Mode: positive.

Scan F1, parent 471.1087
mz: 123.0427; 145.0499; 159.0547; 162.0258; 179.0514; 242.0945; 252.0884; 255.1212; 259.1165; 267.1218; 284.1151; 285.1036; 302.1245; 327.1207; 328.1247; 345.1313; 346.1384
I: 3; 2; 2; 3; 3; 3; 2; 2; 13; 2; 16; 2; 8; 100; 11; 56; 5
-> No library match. Tentative formulas, best first: C19H23N2O10S+ 0.19. Retention 1.1 min.

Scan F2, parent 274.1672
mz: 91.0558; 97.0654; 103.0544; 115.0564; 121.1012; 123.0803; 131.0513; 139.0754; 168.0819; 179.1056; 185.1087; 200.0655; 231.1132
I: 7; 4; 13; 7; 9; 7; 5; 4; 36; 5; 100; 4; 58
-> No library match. No confident formula. Retention 1.1 min.

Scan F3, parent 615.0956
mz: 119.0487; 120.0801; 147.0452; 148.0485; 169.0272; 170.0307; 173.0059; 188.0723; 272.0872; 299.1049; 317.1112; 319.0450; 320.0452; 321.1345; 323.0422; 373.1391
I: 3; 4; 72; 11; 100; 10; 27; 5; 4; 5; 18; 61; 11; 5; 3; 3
ann: -; -; C9H7O2+; -; C9H6NaO2+; -; -; -; -; C19H16NaO2+; -; C13H12NaO8+; -; -; -; -
-> Tentatively Coutaric acid, O=C(C=Cc1ccc(O)cc1)OC(C(=O)O)C(O)C(=O)O (C13H12O8, [2M+Na]+). Another ion of the same compound would help confirm this. Retention 1.5 min.

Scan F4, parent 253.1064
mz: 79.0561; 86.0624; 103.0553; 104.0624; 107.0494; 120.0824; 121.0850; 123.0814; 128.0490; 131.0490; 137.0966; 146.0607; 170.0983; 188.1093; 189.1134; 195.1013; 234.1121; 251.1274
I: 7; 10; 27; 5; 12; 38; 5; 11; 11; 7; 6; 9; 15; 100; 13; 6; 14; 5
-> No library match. No confident formula. Neutral losses: C6H10O4 to 107.0494. Small ions: 120.0824 C8H10N+, 103.0553 C8H7+. Retention 1.5 min.

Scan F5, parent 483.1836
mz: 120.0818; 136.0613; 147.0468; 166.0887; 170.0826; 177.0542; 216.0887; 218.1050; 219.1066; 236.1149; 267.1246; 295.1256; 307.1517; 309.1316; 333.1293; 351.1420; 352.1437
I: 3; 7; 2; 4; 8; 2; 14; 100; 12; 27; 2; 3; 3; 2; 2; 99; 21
ann: -; C4H10NO4+; -; -; C8H12NO3+; -; -; -; -; -; -; -; -; -; -; -; -
-> C19H27N6O9+; most likely C19H26N6O9 as [M+H]+. No structure assigned. Retention 1.6 min.
Possible structures for C19H26N6O9 [M+H]+ (probability): O=C(O)CC(NC(=O)CCCCNc1ncnc2c1ncn2C1OC(CO)C(O)C1O)C(=O)O (in silico) (0.13) | other (0.87)

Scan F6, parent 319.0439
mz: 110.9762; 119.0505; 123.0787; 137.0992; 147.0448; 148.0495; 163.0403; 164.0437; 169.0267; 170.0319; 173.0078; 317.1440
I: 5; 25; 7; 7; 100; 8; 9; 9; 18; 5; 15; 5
ann: -; C8H7O+ (loss of C5H5NaO7); -; -; C9H7O2+ (loss of C4H5NaO6); -; C9H7O3+ (loss of C4H5NaO5); -; C9H6NaO2+ (loss of C4H6O6); -; C4H6NaO6+ (loss of C9H6O2); -
-> Tentatively Coutaric acid, O=C(C=Cc1ccc(O)cc1)OC(C(=O)O)C(O)C(=O)O or a related isomer (C13H12O8, [M+Na]+). Retention 2.9 min.
Possible structures for C13H12O8 [M+Na]+ (probability): Coutaric acid, O=C(C=Cc1ccc(O)cc1)OC(C(=O)O)C(O)C(=O)O (0.42) | O=C(C=Cc1ccc(O)cc1)OC(=O)C(O)C(O)C(=O)O (0.03) | other (0.55)

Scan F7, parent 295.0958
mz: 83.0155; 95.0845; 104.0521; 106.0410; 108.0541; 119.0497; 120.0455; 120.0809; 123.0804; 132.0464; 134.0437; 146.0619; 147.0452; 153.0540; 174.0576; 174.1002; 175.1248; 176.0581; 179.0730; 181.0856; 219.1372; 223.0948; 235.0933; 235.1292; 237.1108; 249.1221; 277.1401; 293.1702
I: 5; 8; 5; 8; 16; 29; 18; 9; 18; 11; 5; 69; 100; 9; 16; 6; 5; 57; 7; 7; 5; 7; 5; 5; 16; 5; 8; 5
ann: -; -; -; -; -; C8H7O+ (loss of C5H8N2O5); C7H6NO+ (loss of C6H9NO5); C8H10N+ (loss of C5H5NO6); -; C8H6NO+ (loss of C5H9NO5); -; C9H8NO+ (loss of C4H7NO5); C9H7O2+ (loss of C4H8N2O4); -; C10H8NO2+ (loss of C3H7NO4); -; -; -; -; -; -; -; -; -; -; -; -; -
-> C13H15N2O6+; most likely C13H14N2O6 as [M+H]+. No structure assigned. Retention 3.0 min.

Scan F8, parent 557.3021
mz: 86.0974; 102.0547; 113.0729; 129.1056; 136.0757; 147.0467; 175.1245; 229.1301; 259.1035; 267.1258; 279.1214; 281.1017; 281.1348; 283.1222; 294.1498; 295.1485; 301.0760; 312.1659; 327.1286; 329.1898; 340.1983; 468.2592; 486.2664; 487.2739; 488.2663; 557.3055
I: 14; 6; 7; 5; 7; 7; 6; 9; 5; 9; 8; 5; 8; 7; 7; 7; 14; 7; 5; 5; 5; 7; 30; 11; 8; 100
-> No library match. No confident formula. Small ions: 113.0729 C5H9N2O+, 102.0547 C4H8NO2+, 86.0974 C5H12N+. Retention 3.0 min.

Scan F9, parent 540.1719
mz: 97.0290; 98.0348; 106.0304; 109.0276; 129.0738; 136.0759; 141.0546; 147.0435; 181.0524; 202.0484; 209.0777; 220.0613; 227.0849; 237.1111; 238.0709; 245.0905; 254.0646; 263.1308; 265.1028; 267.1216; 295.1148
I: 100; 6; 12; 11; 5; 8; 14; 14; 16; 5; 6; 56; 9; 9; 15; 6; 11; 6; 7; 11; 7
ann: C5H5O2+; -; C6H4NO+; -; -; C8H10NO+; -; -; -; -; -; C11H10NO4+; -; -; -; C7H17O9+; -; C15H19O4+; C21H13+; -; C22H15O+
-> C24H30NO13+; most likely C24H29NO13 as [M+H]+. No structure assigned. Retention 3.0 min.

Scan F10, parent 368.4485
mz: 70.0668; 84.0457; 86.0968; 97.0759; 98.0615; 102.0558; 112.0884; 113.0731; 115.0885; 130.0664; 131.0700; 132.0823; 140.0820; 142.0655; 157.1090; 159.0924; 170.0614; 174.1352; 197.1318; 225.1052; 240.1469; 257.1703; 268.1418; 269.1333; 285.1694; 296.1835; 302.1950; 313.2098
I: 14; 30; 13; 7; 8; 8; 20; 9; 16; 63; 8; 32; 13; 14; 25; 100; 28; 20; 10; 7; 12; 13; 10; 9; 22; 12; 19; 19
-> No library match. No confident formula. Small ions: 159.0924 C10H11N2+, 132.0823 C9H10N+, 130.0664 C9H8N+, 115.0885 C5H11N2O+, 102.0558 C4H8NO2+, 98.0615 C5H8NO+, 86.0968 C5H12N+, 84.0457 C4H6NO+, 70.0668 C4H8N+. Retention 3.1 min.

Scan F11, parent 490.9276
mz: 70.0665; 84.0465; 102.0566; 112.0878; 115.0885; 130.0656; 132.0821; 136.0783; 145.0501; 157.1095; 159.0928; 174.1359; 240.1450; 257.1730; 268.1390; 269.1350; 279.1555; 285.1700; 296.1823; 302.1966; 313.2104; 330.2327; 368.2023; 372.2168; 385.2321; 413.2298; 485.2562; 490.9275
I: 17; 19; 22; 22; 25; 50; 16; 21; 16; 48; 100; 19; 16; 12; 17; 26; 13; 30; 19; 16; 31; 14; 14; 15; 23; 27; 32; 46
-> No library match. No confident formula. Small ions: 174.1359 C6H16N5O+, 159.0928 C10H11N2+, 132.0821 C9H10N+, 130.0656 C9H8N+, 115.0885 C5H11N2O+, 102.0566 C4H8NO2+, 70.0665 C4H8N+. Retention 3.1 min.

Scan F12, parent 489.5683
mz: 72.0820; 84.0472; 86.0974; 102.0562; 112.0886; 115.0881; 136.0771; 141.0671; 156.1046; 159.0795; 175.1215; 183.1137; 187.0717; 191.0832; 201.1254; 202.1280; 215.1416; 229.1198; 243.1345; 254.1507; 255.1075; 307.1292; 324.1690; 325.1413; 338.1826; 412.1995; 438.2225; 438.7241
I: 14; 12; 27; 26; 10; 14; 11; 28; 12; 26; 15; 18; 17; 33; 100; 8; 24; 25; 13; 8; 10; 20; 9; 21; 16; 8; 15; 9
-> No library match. No confident formula. Small ions: 115.0881 C5H11N2O+, 102.0562 C4H8NO2+, 86.0974 C5H12N+, 72.0820 C4H10N+. Retention 3.3 min.

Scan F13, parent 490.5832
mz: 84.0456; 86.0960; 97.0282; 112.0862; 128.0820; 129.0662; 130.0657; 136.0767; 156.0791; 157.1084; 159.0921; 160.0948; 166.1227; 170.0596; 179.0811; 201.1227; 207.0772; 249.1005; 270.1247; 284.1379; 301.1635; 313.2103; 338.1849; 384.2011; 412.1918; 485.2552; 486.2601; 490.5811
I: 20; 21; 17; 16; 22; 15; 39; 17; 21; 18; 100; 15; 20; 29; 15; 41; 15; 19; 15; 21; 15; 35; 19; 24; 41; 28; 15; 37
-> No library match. No confident formula. Small ions: 130.0657 C9H8N+, 84.0456 C4H6NO+. Retention 3.3 min.

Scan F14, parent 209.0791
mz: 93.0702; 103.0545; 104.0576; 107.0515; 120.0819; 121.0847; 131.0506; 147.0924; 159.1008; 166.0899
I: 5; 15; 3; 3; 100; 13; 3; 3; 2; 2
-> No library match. No confident formula. Retention 3.4 min.

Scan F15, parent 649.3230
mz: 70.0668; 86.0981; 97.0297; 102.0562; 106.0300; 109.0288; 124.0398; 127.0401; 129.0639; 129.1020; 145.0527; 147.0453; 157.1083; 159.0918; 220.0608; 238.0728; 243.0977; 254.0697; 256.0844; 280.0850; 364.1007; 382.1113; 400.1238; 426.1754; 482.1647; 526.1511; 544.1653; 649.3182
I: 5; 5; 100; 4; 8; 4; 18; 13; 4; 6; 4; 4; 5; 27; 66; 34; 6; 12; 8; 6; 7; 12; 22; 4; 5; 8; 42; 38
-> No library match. No confident formula. Small ions: 97.0297 C5H5O2+, 70.0668 C4H8N+. Retention 3.5 min.

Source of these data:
Source given for the study: food metagenome
Acquired on: maXis
Method: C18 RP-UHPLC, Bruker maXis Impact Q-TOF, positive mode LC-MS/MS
Extract: ethanol
Material: food and beverage
Study: Global Foodomics dataset 3500
